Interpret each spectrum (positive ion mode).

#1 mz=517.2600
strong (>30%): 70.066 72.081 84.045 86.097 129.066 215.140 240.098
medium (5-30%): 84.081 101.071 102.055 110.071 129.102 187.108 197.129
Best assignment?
C21H37N6O9+; most likely C21H36N6O9 as [M+H]+. No structure assigned. A better scan would help confirm this. Confidence 0.81. Elutes at 33 s.
Peaks: 240.098 C10H14N3O4+; 215.140 C10H19N2O3+; 197.129 C10H17N2O2+; 187.108 C8H15N2O3+; 129.102 C6H13N2O+; 129.066 C5H9N2O2+; 110.071 C5H8N3+; 102.055 C4H8NO2+; 101.071 C4H9N2O+; 86.097 C5H12N+; 84.081 C5H10N+; 84.045 C4H6NO+; 72.081 C4H10N+; 70.066 C4H8N+
Candidates for C21H36N6O9 [M+H]+, with the chance of each: CC(C)C(NC(=O)C(N)CO)C(=O)NC(CC(N)=O)C(=O)N1CCCC1C(=O)NC(C(=O)O)C(C)O (in silico) 0.10; none of these 0.90

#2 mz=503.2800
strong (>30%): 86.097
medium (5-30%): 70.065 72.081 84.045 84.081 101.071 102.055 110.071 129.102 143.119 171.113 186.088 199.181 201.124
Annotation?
Tentative composition C21H39N6O8+. Another ion of the same compound would help confirm this. Confidence 0.55. Elutes at 34 s.
Peaks: 201.124 C9H17N2O3+; 199.181 C11H23N2O+; 186.088 C7H12N3O3+; 171.113 C8H15N2O2+; 143.119 C7H15N2O+; 129.102 C6H13N2O+; 110.071 C5H8N3+; 102.055 C4H8NO2+; 101.071 C4H9N2O+; 86.097 C5H12N+; 84.081 C5H10N+; 84.045 C4H6NO+; 72.081 C4H10N+; 70.065 C4H8N+

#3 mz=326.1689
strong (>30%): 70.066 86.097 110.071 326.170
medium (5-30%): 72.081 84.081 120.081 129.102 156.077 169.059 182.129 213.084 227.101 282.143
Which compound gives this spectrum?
C13H25N3NaO5+; most likely C13H25N3O5 as [M+Na]+. No structure assigned. Confidence 0.70. Elutes at 34 s.
Peaks: 326.170 C13H25N3NaO5+ precursor; 282.143 C11H21N3NaO4+ (loss of C2H4O); 227.101 C8H16N2NaO4+ (loss of C5H9NO); 213.084 C7H14N2NaO4+; 182.129 C9H16N3O+; 169.059 C5H10N2NaO3+; 156.077 C6H10N3O2+; 129.102 C6H13N2O+; 120.081 C8H10N+; 110.071 C5H8N3+; 86.097 C5H12N+; 84.081 C5H10N+; 72.081 C4H10N+; 70.066 C4H8N+

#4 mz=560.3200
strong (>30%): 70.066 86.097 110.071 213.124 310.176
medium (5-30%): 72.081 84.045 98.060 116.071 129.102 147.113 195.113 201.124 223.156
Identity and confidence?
C27H42N7O6+; most likely C27H41N7O6 as [M+H]+. No structure assigned. Confidence 0.79. Elutes at 34 s.
Peaks: 310.176 C15H24N3O4+; 223.156 C11H19N4O+; 213.124 C10H17N2O3+; 201.124 C9H17N2O3+; 195.113 C10H15N2O2+; 147.113 C6H15N2O2+; 129.102 C6H13N2O+; 116.071 C5H10NO2+; 110.071 C5H8N3+; 98.060 C5H8NO+; 86.097 C5H12N+; 84.045 C4H6NO+; 72.081 C4H10N+; 70.066 C4H8N+

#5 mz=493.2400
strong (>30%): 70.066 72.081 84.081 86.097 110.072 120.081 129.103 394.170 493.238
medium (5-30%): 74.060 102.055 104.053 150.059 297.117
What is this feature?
C20H34N6NaO7+; most likely C20H34N6O7 as [M+Na]+. No structure assigned. A better scan would help confirm this. Confidence 0.77. Elutes at 35 s.
Peaks: 493.238 C20H34N6NaO7+ precursor; 394.170 C15H25N5NaO6+ (loss of C5H9NO); 129.103 C6H13N2O+; 120.081 C8H10N+; 110.072 C5H8N3+; 102.055 C4H8NO2+; 86.097 C5H12N+; 84.081 C5H10N+; 74.060 C3H8NO+; 72.081 C4H10N+; 70.066 C4H8N+

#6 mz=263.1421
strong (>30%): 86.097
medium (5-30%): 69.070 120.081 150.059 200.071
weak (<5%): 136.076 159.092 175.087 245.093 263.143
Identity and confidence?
Likely Leu-met, CSCCC(NC(=O)C(N)CC(C)C)C(=O)O or a close isomer (C11H22N2O3S, [M+H]+). Class: Carboxylic acids and derivatives. Confidence 0.75. Elutes at 35 s.
Peaks: 263.143 C11H23N2O3S+ precursor; 150.059 C5H12NO2S+; 136.076 C8H10NO+; 120.081 C8H10N+; 86.097 C5H12N+; 69.070 C5H9+
Candidates for C11H22N2O3S [M+H]+, with the chance of each: Leu-met, CSCCC(NC(=O)C(N)CC(C)C)C(=O)O 0.19; H-Ile-Met-OH, CCC(C)C(N)C(=O)NC(CCSC)C(=O)O 0.10; none of these 0.71

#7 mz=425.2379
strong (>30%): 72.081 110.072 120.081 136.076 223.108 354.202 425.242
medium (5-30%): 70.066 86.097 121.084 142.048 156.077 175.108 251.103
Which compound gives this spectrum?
Low-mass fragments fit 136.076 C8H10NO+, 120.081 C8H10N+, 110.072 C5H8N3+, 86.097 C5H12N+, 72.081 C4H10N+, 70.066 C4H8N+. Commonly read as 136.076 (tyrosine immonium), 120.081 (phenylalanine immonium), 110.072 (histidine immonium), though other structures fit. Formula: undetermined. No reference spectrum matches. Elutes at 35 s.

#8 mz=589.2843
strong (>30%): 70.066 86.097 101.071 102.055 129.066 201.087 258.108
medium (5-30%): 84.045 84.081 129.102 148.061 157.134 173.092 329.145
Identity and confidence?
C24H41N6O11+; most likely C24H40N6O11 as [M+H]+. No structure assigned. Class: Carboxylic acids and derivatives. Confidence 0.88. Elutes at 35 s.
Peaks: 258.108 C10H16N3O5+; 201.087 C8H13N2O4+; 173.092 C7H13N2O3+; 157.134 C8H17N2O+; 148.061 C5H10NO4+; 129.102 C6H13N2O+; 129.066 C5H9N2O2+; 102.055 C4H8NO2+; 101.071 C4H9N2O+; 86.097 C5H12N+; 84.081 C5H10N+; 84.045 C4H6NO+; 70.066 C4H8N+

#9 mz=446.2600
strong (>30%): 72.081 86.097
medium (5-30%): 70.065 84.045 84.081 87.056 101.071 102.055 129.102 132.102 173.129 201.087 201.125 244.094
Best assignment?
C19H36N5O7+; most likely C19H35N5O7 as [M+H]+. No structure assigned. A better scan would help confirm this. Confidence 0.80. Elutes at 36 s.
Peaks: 244.094 C9H14N3O5+; 201.125 C9H17N2O3+; 201.087 C8H13N2O4+; 173.129 C8H17N2O2+; 132.102 C6H14NO2+; 129.102 C6H13N2O+; 102.055 C4H8NO2+; 101.071 C4H9N2O+; 87.056 C3H7N2O+; 86.097 C5H12N+; 84.081 C5H10N+; 84.045 C4H6NO+; 72.081 C4H10N+; 70.065 C4H8N+

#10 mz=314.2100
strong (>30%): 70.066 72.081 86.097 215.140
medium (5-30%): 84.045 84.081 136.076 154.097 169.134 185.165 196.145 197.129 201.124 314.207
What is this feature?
C15H28N3O4+; most likely C15H27N3O4 as [M+H]+. No structure assigned. Confidence 0.74. Elutes at 36 s.
Peaks: 314.207 C15H28N3O4+ precursor; 215.140 C10H19N2O3+ (loss of C5H9NO); 201.124 C9H17N2O3+; 197.129 C10H17N2O2+; 196.145 C10H18N3O+; 185.165 C10H21N2O+; 169.134 C9H17N2O+; 154.097 C7H12N3O+; 136.076 C8H10NO+; 86.097 C5H12N+; 84.081 C5H10N+; 84.045 C4H6NO+; 72.081 C4H10N+; 70.066 C4H8N+

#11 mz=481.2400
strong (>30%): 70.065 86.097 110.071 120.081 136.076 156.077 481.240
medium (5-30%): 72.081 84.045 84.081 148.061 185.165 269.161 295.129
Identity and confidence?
Low-mass fragments fit 136.076 C8H10NO+, 120.081 C8H10N+, 110.071 C5H8N3+, 86.097 C5H12N+, 84.081 C5H10N+, 84.045 C4H6NO+, 72.081 C4H10N+, 70.065 C4H8N+. Commonly read as 136.076 (tyrosine immonium), 120.081 (phenylalanine immonium), 110.071 (histidine immonium), though other structures fit. Formula: undetermined. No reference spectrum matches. Elutes at 36 s.

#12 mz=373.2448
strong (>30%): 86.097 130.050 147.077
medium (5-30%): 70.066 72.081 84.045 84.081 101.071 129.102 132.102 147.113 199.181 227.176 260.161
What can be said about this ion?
Tentatively Ile-Ile-Gln, CCC(C)C(N)C(=O)NC(C(=O)NC(CCC(N)=O)C(=O)O)C(C)CC or a related isomer (C17H32N4O5, [M+H]+). Confidence 0.52. Elutes at 37 s.
Peaks: 260.161 C11H22N3O4+; 227.176 C12H23N2O2+; 199.181 C11H23N2O+; 147.113 C6H15N2O2+; 147.077 C5H11N2O3+; 132.102 C6H14NO2+; 130.050 C5H8NO3+; 129.102 C6H13N2O+; 101.071 C4H9N2O+; 86.097 C5H12N+; 84.081 C5H10N+; 84.045 C4H6NO+; 72.081 C4H10N+; 70.066 C4H8N+
Candidates for C17H32N4O5 [M+H]+, with the chance of each: Ile-Ile-Gln, CCC(C)C(N)C(=O)NC(C(=O)NC(CCC(N)=O)C(=O)O)C(C)CC 0.12; Ile-Leu-Gln, CCC(C)C(N)C(=O)NC(CC(C)C)C(=O)NC(CCC(N)=O)C(=O)O 0.04; Leu-Leu-Gln, CC(C)CC(N)C(=O)NC(CC(C)C)C(=O)NC(CCC(N)=O)C(=O)O 0.03; none of these 0.81

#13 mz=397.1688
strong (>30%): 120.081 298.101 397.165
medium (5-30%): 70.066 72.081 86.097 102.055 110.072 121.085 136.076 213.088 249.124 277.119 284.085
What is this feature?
Low-mass fragments fit 136.076 C8H10NO+, 120.081 C8H10N+, 102.055 C4H8NO2+, 86.097 C5H12N+, 72.081 C4H10N+, 70.066 C4H8N+. Commonly read as 136.076 (tyrosine immonium), 120.081 (phenylalanine immonium), 86.097 (leucine or isoleucine immonium), though other structures fit. Formula: undetermined. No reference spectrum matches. Elutes at 37 s.

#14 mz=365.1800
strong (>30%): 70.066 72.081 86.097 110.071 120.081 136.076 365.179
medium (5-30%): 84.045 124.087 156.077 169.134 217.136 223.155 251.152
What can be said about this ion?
C15H26N4NaO5+; most likely C15H26N4O5 as [M+Na]+. No structure assigned. Another ion of the same compound would help confirm this. Confidence 0.87. Elutes at 37 s.
Peaks: 365.179 C15H26N4NaO5+ precursor; 251.152 C12H19N4O2+; 169.134 C9H17N2O+; 156.077 C6H10N3O2+; 136.076 C8H10NO+; 124.087 C6H10N3+; 120.081 C8H10N+; 110.071 C5H8N3+; 86.097 C5H12N+; 84.045 C4H6NO+; 72.081 C4H10N+; 70.066 C4H8N+

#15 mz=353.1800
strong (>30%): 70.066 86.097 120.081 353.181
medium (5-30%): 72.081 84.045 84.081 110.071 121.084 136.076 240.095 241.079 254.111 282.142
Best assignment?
Low-mass fragments fit 120.081 C8H10N+, 110.071 C5H8N3+, 86.097 C5H12N+, 84.081 C5H10N+, 84.045 C4H6NO+, 72.081 C4H10N+, 70.066 C4H8N+. Commonly read as 120.081 (phenylalanine immonium), 110.071 (histidine immonium), 86.097 (leucine or isoleucine immonium), though other structures fit. Formula: undetermined. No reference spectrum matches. Elutes at 38 s.

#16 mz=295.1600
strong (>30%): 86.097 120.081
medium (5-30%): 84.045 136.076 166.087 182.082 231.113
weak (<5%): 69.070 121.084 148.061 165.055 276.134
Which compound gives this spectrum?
Low-mass fragments fit 136.076 C8H10NO+, 120.081 C8H10N+, 86.097 C5H12N+, 84.045 C4H6NO+. Commonly read as 120.081 (phenylalanine immonium), 86.097 (leucine or isoleucine immonium), though other structures fit. Formula: undetermined. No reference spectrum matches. Elutes at 38 s.

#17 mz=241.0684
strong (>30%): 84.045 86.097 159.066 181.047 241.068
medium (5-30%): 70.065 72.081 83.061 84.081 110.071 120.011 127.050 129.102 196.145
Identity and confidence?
Mass differences fit C2H4O2 to 181.047. Low-mass fragments fit 110.071 C5H8N3+, 84.045 C4H6NO+, 83.061 C4H7N2+, 70.065 C4H8N+. Commonly read as 84.045 (glutamate or glutamine fragment), 70.065 (proline immonium), though other structures fit. Formula: undetermined. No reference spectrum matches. Elutes at 39 s.

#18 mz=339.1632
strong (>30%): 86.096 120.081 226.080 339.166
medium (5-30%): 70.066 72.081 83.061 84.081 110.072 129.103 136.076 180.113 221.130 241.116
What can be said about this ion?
Tentative composition C13H24N4NaO5+. Confidence 0.53. Elutes at 39 s.
Peaks: 339.166 C13H24N4NaO5+ precursor; 241.116 C9H18N2NaO4+ (loss of C4H6N2O); 226.080 C7H13N3NaO4+; 221.130 C12H17N2O2+; 180.113 C9H14N3O+; 136.076 C8H10NO+; 129.103 C6H13N2O+; 120.081 C8H10N+; 110.072 C5H8N3+; 86.096 C5H12N+; 84.081 C5H10N+; 83.061 C4H7N2+; 72.081 C4H10N+; 70.066 C4H8N+

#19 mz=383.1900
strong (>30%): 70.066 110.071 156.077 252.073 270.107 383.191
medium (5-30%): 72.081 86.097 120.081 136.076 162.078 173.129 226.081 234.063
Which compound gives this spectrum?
Tentative composition C15H28N4NaO6+. Confidence 0.69. Elutes at 39 s.
Peaks: 383.191 C15H28N4NaO6+ precursor; 270.107 C9H17N3NaO5+; 252.073 C9H13N2NaO5+•; 226.081 C7H13N3NaO4+; 173.129 C8H17N2O2+; 162.078 C9H10N2O+•; 156.077 C6H10N3O2+; 136.076 C8H10NO+; 120.081 C8H10N+; 110.071 C5H8N3+; 86.097 C5H12N+; 72.081 C4H10N+; 70.066 C4H8N+

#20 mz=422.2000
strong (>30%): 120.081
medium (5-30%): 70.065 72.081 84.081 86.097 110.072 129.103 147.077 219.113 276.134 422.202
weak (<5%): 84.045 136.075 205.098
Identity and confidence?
Tentative composition C17H29N5NaO6+. Another ion of the same compound would help confirm this. Confidence 0.75. Elutes at 40 s.
Peaks: 422.202 C17H29N5NaO6+ precursor; 276.134 C14H18N3O3+; 219.113 C12H15N2O2+; 147.077 C5H11N2O3+; 136.075 C8H10NO+; 129.103 C6H13N2O+; 120.081 C8H10N+; 110.072 C5H8N3+; 86.097 C5H12N+; 84.081 C5H10N+; 84.045 C4H6NO+; 72.081 C4H10N+; 70.065 C4H8N+

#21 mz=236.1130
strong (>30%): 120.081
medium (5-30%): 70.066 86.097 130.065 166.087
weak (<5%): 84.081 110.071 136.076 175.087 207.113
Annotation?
Ion formula C9H18NO6+; adduct and structure open. A better scan would help confirm this. Confidence 0.98. Elutes at 42 s.

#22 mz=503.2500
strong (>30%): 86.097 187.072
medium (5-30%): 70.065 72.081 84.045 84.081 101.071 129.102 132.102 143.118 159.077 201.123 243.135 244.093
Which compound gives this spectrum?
Low-mass fragments fit 143.118 C7H15N2O+, 132.102 C6H14NO2+, 129.102 C6H13N2O+, 101.071 C4H9N2O+, 86.097 C5H12N+, 84.081 C5H10N+, 84.045 C4H6NO+, 72.081 C4H10N+, 70.065 C4H8N+. Commonly read as 86.097 (leucine or isoleucine immonium), 84.045 (glutamate or glutamine fragment), 70.065 (proline immonium), though other structures fit. Tentative formulas, best first: C25H35N4O7+ 0.10. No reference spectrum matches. Elutes at 43 s.

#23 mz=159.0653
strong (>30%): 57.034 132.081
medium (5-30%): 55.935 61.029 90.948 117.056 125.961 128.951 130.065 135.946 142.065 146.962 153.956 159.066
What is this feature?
Tentative composition C7H11O4+. A better scan would help confirm this. Elutes at 43 s.

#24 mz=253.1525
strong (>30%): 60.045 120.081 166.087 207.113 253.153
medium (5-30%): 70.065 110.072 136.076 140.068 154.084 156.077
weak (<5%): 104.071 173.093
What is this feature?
C11H22N2NaO3+; most likely C11H22N2O3 as [M+Na]+. No structure assigned. Class: Carboxylic acids and derivatives. Confidence 0.82. Elutes at 43 s.
Peaks: 253.153 C11H22N2NaO3+ precursor; 173.093 C7H13N2O3+ (loss of C4H9Na); 166.087 C9H12NO2+ (loss of C2H10NNaO); 154.084 C6H13NNaO2+ (loss of C5H9NO); 140.068 C5H11NNaO2+; 136.076 C8H10NO+; 120.081 C8H10N+; 104.071 C4H10NO2+; 70.065 C4H8N+; 60.045 C2H6NO+

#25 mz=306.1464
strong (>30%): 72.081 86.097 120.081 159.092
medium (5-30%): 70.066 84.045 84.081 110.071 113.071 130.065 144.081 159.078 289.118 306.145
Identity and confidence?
Tentative composition C15H20N3O4+. Confidence 0.64. Elutes at 44 s.
Peaks: 306.145 C15H20N3O4+ precursor; 289.118 C15H17N2O4+ (loss of NH3); 159.092 C10H11N2+; 144.081 C10H10N+; 130.065 C9H8N+; 120.081 C8H10N+; 113.071 C5H9N2O+; 110.071 C5H8N3+; 86.097 C5H12N+; 84.081 C5H10N+; 84.045 C4H6NO+; 72.081 C4H10N+; 70.066 C4H8N+

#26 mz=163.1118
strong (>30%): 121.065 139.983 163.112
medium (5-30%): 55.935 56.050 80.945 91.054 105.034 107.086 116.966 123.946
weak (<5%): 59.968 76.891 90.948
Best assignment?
C11H15O+; most likely C11H14O as [M+H]+. No structure assigned. Confidence 0.90. Elutes at 45 s.
Peaks: 163.112 C11H15O+ precursor; 121.065 C8H9O+ (loss of C3H6); 107.086 C8H11+ (loss of C3H4O); 105.034 C7H5O+ (loss of C4H10); 91.054 C7H7+ (loss of C4H8O)
Candidates for C11H14O [M+H]+, with the chance of each: 4'-Isopropylacetophenone, CC(=O)c1ccc(C(C)C)cc1 0.44; none of these 0.56

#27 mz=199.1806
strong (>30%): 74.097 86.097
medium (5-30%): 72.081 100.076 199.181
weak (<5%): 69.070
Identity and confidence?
Ion formula C11H23N2O+; adduct and structure open. A better scan would help confirm this. Confidence 0.92. Elutes at 45 s.
Peaks: 199.181 C11H23N2O+ precursor; 100.076 C5H10NO+ (loss of C6H13N); 86.097 C5H12N+; 74.097 C4H12N+; 72.081 C4H10N+

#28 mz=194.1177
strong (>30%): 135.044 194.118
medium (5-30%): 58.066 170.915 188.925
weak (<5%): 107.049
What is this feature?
[M]+ of C11H16NO2; best candidate, uncertain: (4-carboxyphenyl)methyl-trimethylazanium, C[N+](C)(C)Cc1ccc(C(=O)O)cc1. Confidence 0.57. Elutes at 46 s.
Peaks: 194.118 C11H16NO2+ precursor; 135.044 C8H7O2+ (loss of C3H9N); 107.049 C7H7O+ (loss of C4H9NO); 58.066 C3H8N+
Candidates for C11H16NO2 [M]+, with the chance of each: (4-carboxyphenyl)methyl-trimethylazanium, C[N+](C)(C)Cc1ccc(C(=O)O)cc1 0.57; (3-carboxyphenyl)methyl-trimethylazanium, C[N+](C)(C)Cc1cccc(C(=O)O)c1 0.06; none of these 0.37

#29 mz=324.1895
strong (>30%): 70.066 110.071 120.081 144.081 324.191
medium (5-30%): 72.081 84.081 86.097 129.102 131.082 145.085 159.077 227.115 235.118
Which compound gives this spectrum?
Low-mass fragments fit 131.082 C5H11N2O2+, 120.081 C8H10N+, 110.071 C5H8N3+, 86.097 C5H12N+, 84.081 C5H10N+, 72.081 C4H10N+, 70.066 C4H8N+. Commonly read as 120.081 (phenylalanine immonium), 110.071 (histidine immonium), 86.097 (leucine or isoleucine immonium), though other structures fit. Formula: undetermined. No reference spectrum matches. Elutes at 48 s.

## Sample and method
Organism or sample type: Mus musculus
Mass spectrometer: Q Exactive
Method: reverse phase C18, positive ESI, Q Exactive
Material: ileum
Extract: methanol-water (1:1)
Project: ABX 3D Mouse Plates 1-16
Keywords: 3DMouse
Accession: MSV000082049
